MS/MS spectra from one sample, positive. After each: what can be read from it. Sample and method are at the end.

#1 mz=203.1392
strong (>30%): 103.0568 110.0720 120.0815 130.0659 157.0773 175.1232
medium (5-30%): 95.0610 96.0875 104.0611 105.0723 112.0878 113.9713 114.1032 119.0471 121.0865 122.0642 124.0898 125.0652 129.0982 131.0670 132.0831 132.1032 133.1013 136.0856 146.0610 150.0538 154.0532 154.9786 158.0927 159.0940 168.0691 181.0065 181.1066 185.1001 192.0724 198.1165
Small ions: 158.0927 C6H12N3O2+, 132.1032 C6H14NO2+. No confident formula. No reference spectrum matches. Observed at 125 s.

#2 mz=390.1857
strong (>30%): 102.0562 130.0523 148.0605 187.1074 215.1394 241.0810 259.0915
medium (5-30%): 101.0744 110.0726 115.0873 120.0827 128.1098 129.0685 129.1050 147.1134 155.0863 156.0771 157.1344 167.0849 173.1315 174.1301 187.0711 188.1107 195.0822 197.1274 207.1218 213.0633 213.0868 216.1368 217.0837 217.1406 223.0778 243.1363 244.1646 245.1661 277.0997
Ion C16H28N3O8+, likely [M+H]+ of C16H27N3O8; structure open. A better scan would help confirm this. Confidence 0.93. Observed at 135 s.
Peak formulas, by exact mass: 102.0562 C4H8NO2+ | 110.0726 C5H8N3+ | 115.0873 C5H11N2O+ | 130.0523 C8H6N2+• | 147.1134 C6H15N2O2+ | 148.0605 C5H10NO4+ | 155.0863 C12H11+ | 156.0771 C6H10N3O2+ | 157.1344 C8H17N2O+ | 195.0822 C14H11O+ | 215.1394 C10H19N2O3+ | 217.0837 C8H13N2O5+ | 243.1363 C11H19N2O4+
Chance of each structure for C16H27N3O8 [M+H]+: Ile-Glu-Glu, CCC(C)C(N)C(=O)NC(CCC(=O)O)C(=O)NC(CCC(=O)O)C(=O)O 0.07 | Leu-Glu-Glu, CC(C)CC(N)C(=O)NC(CCC(=O)O)C(=O)NC(CCC(=O)O)C(=O)O 0.07 | none of these 0.86

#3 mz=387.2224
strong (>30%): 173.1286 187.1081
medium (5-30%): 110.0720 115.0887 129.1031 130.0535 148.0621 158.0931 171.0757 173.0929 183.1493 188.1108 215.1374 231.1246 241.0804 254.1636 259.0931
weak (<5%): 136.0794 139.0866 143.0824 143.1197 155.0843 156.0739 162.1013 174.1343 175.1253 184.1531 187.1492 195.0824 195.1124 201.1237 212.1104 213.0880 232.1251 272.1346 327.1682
Ion formula probably C17H31N4O6+. Confidence 0.56. Observed at 136 s.
Peak formulas, by exact mass: 110.0720 C5H8N3+ | 129.1031 C6H13N2O+ | 148.0621 C5H10NO4+ | 158.0931 C6H12N3O2+ | 173.0929 C7H13N2O3+ | 173.1286 C8H17N2O2+ | 183.1493 C10H19N2O+ | 187.1081 C8H15N2O3+ | 231.1246 C11H19O5+ | 259.0931 C10H15N2O6+

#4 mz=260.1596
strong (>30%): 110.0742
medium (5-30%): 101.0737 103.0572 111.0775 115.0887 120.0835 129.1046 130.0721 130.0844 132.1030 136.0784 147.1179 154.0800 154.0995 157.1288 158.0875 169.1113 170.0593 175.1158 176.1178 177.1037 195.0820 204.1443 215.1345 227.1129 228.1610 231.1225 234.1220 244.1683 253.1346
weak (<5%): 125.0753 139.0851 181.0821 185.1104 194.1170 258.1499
Small ions: 132.1030 C6H14NO2+. No confident formula. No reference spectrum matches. Observed at 181 s.

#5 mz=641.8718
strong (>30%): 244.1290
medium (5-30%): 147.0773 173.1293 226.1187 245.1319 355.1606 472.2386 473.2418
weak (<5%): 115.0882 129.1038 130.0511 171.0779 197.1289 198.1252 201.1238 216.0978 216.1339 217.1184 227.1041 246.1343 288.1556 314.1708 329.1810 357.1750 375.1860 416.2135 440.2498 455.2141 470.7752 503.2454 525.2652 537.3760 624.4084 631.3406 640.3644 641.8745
Small ions: 173.1293 C8H17N2O2+, 147.0773 C5H11N2O3+. No confident formula. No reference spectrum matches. Observed at 253 s.

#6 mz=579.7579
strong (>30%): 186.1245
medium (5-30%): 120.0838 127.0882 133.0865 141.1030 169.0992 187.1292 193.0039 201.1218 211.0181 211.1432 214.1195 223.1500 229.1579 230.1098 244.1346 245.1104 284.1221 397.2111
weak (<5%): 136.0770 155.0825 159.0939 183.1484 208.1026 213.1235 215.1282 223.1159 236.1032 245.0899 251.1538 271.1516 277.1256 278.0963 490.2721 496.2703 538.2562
Small ions: 141.1030 C7H13N2O+, 133.0865 C6H13O3+. No confident formula. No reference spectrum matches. Observed at 405 s.

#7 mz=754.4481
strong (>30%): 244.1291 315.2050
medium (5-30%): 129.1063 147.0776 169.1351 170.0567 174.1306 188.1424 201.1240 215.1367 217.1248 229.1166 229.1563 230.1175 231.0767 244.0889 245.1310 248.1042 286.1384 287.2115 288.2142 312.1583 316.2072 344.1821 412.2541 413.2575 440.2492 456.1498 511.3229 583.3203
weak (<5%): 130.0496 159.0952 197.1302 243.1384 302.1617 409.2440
Small ions: 170.0567 C6H8N3O3+, 169.1351 C9H17N2O+, 147.0776 C5H11N2O3+. No confident formula. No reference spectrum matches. Observed at 442 s.

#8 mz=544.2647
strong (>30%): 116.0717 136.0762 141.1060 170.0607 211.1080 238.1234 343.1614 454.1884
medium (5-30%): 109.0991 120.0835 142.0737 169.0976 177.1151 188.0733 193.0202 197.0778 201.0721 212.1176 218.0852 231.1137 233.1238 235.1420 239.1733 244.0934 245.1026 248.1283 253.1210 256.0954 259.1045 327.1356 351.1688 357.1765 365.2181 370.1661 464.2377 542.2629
Small ions: 136.0762 C8H10NO+, 116.0717 C5H10NO2+. Often a marker: 136.0762 (tyrosine immonium); isomers are possible. No confident formula. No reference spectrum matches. Observed at 491 s.

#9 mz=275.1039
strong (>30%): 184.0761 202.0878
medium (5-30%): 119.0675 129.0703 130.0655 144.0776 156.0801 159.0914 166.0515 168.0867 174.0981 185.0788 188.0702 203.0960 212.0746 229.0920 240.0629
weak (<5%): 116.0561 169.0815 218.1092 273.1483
Small ions: 144.0776 C5H10N3O2+, 130.0655 C9H8N+, 129.0703 C10H9+. No confident formula. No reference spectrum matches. Observed at 499 s.

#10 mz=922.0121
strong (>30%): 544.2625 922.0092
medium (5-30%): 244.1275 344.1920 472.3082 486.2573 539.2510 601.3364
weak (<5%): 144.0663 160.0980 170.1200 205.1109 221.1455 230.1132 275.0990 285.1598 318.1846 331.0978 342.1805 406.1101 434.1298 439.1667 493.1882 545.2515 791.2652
Small ions: 160.0980 C7H14NO3+, 144.0663 C6H10NO3+. No confident formula. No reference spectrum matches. Observed at 515 s.

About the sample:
Mass spectrometer: maXis
Preparation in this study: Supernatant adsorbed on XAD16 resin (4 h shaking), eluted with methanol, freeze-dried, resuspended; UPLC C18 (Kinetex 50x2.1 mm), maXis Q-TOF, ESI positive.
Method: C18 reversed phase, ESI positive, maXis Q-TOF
Run type: medium control
Medium: BHI liquid medium
Study: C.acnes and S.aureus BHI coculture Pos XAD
